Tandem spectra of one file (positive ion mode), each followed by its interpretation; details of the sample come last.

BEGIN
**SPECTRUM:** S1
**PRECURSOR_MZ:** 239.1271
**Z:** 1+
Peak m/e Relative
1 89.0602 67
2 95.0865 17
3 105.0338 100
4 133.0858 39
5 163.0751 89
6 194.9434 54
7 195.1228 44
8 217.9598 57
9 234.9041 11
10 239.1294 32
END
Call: Candidate ion formulas, none certain: C13H19O4+ (score 0.83, explains 42%). Top candidate: [M+H]+ of C13H18O4. Assuming C13H19O4+: fragment formulas: 163.0751 C10H11O2+, 133.0858 C6H13O3+, 105.0338 C7H5O+, 95.0865 C7H11+, 89.0602 C4H9O2+. Retention time: 514 s.

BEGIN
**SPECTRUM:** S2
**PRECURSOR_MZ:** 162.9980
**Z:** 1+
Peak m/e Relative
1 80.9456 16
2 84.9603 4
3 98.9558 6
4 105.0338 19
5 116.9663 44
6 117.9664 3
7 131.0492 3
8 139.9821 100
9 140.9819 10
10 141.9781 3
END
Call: Reads as inorganic or metal-containing ion. Confidence 0.80. Retention time: 515 s.

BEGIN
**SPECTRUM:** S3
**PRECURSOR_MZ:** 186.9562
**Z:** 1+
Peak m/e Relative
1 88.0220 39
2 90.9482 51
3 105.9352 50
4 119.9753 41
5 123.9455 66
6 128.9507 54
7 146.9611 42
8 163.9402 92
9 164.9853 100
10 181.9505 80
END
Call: Reads as inorganic or metal-containing ion. Confidence 0.80. Retention time: 523 s.

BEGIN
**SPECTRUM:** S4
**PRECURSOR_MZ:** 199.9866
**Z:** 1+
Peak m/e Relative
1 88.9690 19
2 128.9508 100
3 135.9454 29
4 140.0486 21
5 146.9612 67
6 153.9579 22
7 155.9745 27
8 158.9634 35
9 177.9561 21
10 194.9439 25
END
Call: Reads as inorganic or metal-containing ion. Confidence 0.80. Retention time: 524 s.

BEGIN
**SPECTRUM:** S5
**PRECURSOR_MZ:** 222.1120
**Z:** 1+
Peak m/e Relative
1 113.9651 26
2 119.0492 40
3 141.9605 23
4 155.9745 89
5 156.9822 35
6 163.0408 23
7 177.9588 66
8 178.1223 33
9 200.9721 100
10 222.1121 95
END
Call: The ion is C12H16NO3+. This scan alone may not settle the call. Some main peaks are unassigned, so the spectrum may be mixed. Retention time: 533 s.

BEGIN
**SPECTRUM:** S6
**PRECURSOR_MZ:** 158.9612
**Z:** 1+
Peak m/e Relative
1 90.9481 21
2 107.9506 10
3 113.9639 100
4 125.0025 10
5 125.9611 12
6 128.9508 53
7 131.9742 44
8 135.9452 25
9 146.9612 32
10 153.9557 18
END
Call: Reads as inorganic or metal-containing ion. Confidence 0.80. Retention time: 534 s.

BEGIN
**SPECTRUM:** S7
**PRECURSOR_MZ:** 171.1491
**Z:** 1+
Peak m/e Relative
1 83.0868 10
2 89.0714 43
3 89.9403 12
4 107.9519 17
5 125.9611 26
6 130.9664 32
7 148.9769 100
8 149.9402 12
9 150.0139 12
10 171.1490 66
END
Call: Ion formula probably C9H19N2O+. This spectrum alone may not be enough to confirm it. Some main peaks are unassigned, so the spectrum may be mixed. Retention time: 535 s.

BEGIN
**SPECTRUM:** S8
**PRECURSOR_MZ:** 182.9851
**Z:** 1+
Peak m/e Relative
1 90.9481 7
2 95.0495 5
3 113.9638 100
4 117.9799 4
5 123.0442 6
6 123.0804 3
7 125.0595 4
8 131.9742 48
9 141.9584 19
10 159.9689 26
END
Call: Reads as inorganic or metal-containing ion. Confidence 0.80. Retention time: 536 s.

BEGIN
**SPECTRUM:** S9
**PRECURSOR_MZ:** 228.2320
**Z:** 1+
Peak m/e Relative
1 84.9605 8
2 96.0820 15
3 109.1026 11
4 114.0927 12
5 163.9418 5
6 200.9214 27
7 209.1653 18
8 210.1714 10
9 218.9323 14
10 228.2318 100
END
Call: Reads as inorganic or metal-containing ion. This scan alone may not settle the call. Confidence 0.78. Retention time: 537 s.

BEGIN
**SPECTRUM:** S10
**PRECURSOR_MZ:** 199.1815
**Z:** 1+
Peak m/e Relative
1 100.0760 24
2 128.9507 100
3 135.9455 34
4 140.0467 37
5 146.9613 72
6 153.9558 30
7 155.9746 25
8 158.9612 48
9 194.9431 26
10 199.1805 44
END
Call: Small ions: 100.0760 C5H10NO+. Retention time: 538 s.

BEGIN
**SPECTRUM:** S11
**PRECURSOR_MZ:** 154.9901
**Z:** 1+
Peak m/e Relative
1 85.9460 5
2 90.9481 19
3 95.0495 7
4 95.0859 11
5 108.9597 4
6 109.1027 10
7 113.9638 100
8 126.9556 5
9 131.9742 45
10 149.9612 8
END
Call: Probably not a sample metabolite as such: iron adduct ion, FeC4H7N2O+. Confidence 0.92. Retention time: 539 s.

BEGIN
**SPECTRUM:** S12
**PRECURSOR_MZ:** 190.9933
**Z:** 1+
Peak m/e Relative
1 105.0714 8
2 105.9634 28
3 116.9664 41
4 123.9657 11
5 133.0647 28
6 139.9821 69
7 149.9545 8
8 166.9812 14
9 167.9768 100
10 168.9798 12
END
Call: Reads as inorganic or metal-containing ion. Confidence 0.80. Retention time: 539 s.

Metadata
Source given for the study: Bike
Instrument: Q Exactive
Preparation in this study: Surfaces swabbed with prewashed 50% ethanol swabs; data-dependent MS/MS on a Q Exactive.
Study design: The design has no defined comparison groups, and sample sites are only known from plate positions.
Sample metadata: extract: 50% ethanol swab; material: swab of bike, helmet or lock surface; setting: bike and helmet surfaces
Study: Wide MS Course Human Habitat Group 1
